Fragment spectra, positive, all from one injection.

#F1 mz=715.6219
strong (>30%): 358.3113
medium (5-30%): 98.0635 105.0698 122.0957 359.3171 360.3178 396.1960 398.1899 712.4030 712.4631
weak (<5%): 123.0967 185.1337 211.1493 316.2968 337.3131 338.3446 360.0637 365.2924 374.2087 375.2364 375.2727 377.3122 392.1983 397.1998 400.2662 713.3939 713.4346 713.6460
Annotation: Tentative composition C48H79N2O2+. This scan alone may not settle the call. Estimated probability 0.82. Retention 10.1 min.
Peak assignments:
358.3113: C24H40NO+
337.3131: C22H41O2+
122.0957: C8H12N+
105.0698: C8H9+

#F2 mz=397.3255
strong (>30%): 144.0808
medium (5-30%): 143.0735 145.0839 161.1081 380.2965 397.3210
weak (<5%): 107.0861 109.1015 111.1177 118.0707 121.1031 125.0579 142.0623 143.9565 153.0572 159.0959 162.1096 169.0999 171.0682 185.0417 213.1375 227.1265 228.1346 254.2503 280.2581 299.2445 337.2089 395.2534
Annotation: Ion C26H41N2O+, likely [M+H]+ of C26H40N2O; structure open. Estimated probability 0.89. Retention 9.7 min.
Peak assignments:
397.3210: C26H41N2O+ precursor
380.2965: C26H38NO+ (loss of NH3)
161.1081: C10H13N2+
144.0808: C10H10N+

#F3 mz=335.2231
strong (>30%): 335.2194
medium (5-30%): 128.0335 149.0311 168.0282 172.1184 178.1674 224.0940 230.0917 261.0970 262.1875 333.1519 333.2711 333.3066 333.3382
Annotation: Tentative composition C18H32NaO4+. This ion alone may not settle the call. Retention 9.7 min.

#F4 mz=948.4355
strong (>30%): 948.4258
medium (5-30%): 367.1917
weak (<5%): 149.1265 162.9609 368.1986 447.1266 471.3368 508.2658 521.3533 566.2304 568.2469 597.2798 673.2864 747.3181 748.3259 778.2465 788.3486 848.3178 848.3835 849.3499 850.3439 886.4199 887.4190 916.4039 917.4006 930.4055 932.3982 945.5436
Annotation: [M+Na]+ of C44H71N5O10S3; a weak lead is Hoiamide A, CCCC(C)C(O)C(C)C1OC(=O)C(C(C)O)NC(=O)C(C(C)C)OC(=O)C(C)C(O)C(C(C)CC)NC(=O)C2(C)CSC(=N2)C2(C)CSC(=N2)c2csc(n2)CC(OC)C1C or something close to it. This ion alone may not settle the call. Estimated probability 0.54. Retention 9.4 min.
Peak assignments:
948.4258: C44H71N5NaO10S3+ precursor
932.3982: C43H67N5NaO10S3+ (loss of CH4)
930.4055: C44H69N5NaO9S3+ (loss of H2O)
916.4039: C43H67N5NaO9S3+ (loss of CH4O)
848.3178: C39H59N3NaO10S3+ (loss of C5H12N2)
778.2465: C34H49N3NaO10S3+ (loss of C10H22N2)

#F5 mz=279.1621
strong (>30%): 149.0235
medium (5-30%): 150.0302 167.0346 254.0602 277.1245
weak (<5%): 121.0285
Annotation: [M+H]+ of C16H22O4; a weak lead is Dibutyl phthalate, CCCCOC(=O)c1ccccc1C(=O)OCCCC or something close to it. Class: Benzene and substituted derivatives. Estimated probability 0.52. Retention 11.3 min.
Ranked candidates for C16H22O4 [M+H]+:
Dibutyl phthalate, CCCCOC(=O)c1ccccc1C(=O)OCCCC 0.52
Diisobutyl phthalate, CC(C)COC(=O)c1ccccc1C(=O)OCC(C)C 0.15
MEHP, CCCCC(CC)COC(=O)c1ccccc1C(=O)O 0.03
other 0.30
Peak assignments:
167.0346: C8H7O4+ (loss of C8H16)
149.0235: C8H5O3+ (loss of C8H18O)
121.0285: C7H5O2+ (loss of C9H18O2)

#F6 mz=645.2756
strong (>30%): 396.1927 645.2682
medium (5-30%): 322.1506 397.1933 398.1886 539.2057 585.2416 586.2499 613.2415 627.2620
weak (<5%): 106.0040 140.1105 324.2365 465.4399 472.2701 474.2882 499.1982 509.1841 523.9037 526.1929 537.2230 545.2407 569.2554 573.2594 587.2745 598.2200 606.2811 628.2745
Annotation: Tentative composition C36H38N4NaO6+. This ion alone may not settle the call. Estimated probability 0.60. Retention 10.6 min.
Peak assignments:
645.2682: C36H38N4NaO6+ precursor
627.2620: C36H36N4NaO5+ (loss of H2O)
613.2415: C35H34N4NaO5+ (loss of CH4O)
322.1506: C17H21N3NaO2+
106.0040: C4N3O+

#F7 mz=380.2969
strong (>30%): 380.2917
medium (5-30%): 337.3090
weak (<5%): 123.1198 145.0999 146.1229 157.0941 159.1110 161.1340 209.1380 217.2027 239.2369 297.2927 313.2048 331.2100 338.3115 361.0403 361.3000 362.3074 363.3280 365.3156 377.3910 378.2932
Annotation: Tentative composition C24H39NNaO+. This ion alone may not settle the call. Retention 10.1 min.

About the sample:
Organism: Cyanobacteria
Acquired on: maXis
Preparation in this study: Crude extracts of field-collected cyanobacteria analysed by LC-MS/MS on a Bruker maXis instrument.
This injection: material: field-collected marine cyanobacteria crude extract; method: maXis LC-MS/MS
Project: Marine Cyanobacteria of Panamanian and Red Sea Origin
